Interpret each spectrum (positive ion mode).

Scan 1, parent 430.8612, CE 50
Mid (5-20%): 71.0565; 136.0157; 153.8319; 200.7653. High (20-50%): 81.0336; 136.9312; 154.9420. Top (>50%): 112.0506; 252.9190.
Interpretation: Reads as inorganic or metal-containing ion. The spectrum may be mixed. Retention time: 796 s.

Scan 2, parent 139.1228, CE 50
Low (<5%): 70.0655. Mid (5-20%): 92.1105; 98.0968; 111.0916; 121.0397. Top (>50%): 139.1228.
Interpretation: Composition C8H15N2+; not identified further. Retention time: 796 s.

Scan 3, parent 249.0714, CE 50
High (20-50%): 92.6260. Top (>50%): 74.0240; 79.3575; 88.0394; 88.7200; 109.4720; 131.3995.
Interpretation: Composition C8H13N2O7+; not identified further. Some main peaks are unassigned, so the spectrum may be mixed. Retention time: 796 s.

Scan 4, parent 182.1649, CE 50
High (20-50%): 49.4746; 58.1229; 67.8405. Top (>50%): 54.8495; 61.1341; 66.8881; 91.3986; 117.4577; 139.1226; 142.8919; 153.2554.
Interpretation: Ion formula probably C10H20N3+. Some main peaks are unassigned, so the spectrum may be mixed. Retention time: 796 s.

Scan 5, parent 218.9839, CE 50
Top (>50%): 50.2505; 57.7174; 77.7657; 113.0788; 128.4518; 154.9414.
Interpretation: Reads as inorganic or metal-containing ion. This scan alone may not settle the call. Retention time: 796 s.

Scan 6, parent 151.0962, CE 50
High (20-50%): 41.9344; 59.4502; 94.4434. Top (>50%): 45.0335 [C2H5O+ (C4H10O3 lost)].
Interpretation: Likely Triethylene glycol, OCCOCCOCCO (C6H14O4, [M+H]+). This scan alone may not settle the call. Retention time: 796 s.
Candidates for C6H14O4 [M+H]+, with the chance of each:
- 0.72 Triethylene glycol, OCCOCCOCCO
- 0.28 something else

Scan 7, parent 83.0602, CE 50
Low (<5%): 51.7356; 55.5928; 68.3559; 78.7128. High (20-50%): 83.0603 [C4H7N2+ (precursor)]. Top (>50%): 42.0338 [C2H4N+ (C2H3N lost)].
Interpretation: Composition C4H7N2+; not identified further. This scan alone may not settle the call. Retention time: 797 s.

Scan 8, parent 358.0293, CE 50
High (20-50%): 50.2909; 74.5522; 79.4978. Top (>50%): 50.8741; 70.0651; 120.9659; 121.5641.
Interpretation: Ion formula probably C11H14NNaO9P+. This scan alone may not settle the call. Some main peaks are unassigned, so the spectrum may be mixed. Retention time: 797 s.

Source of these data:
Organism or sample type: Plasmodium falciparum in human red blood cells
MS platform: Thermo Orbitrap Exploris 240
Sample metadata: health: infected; dose: 41 µM; strain: PfD7-GFP; material: red blood cells; time: 8 h; chromatography: HILIC; Atlantis Premier BEH Z-HILIC (100 x 2.1mm, 1.7um)
Project: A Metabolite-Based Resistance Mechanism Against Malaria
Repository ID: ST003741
